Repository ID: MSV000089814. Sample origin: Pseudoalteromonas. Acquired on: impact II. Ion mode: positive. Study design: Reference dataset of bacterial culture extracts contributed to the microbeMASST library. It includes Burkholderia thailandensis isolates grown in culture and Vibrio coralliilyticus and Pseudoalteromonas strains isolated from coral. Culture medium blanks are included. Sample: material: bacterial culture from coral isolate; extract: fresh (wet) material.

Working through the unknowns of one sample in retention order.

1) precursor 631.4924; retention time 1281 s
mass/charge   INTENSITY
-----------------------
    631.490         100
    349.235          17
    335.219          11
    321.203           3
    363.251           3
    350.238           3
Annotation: Best ion formula, uncertain: C39H67O6+.
Fragment ions: m/z 631.490 C39H67O6+ (precursor); m/z 363.251 C22H35O4+; m/z 349.235 C21H33O4+

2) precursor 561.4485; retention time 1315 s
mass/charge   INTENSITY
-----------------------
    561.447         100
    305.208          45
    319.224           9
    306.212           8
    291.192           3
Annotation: Best ion formula, uncertain: C33H62NaO5+.
Fragment ions: m/z 561.447 C33H62NaO5+ (precursor); m/z 319.224 C18H32NaO3+; m/z 305.208 C17H30NaO3+; m/z 291.192 C16H28NaO3+

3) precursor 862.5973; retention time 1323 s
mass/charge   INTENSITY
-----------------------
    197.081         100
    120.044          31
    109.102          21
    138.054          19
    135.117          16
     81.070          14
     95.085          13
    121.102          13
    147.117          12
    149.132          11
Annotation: Small ions: 149.132 C11H17+, 147.117 C11H15+, 135.117 C10H15+, 121.102 C9H13+, 109.102 C8H13+, 95.085 C7H11+, 81.070 C6H9+.
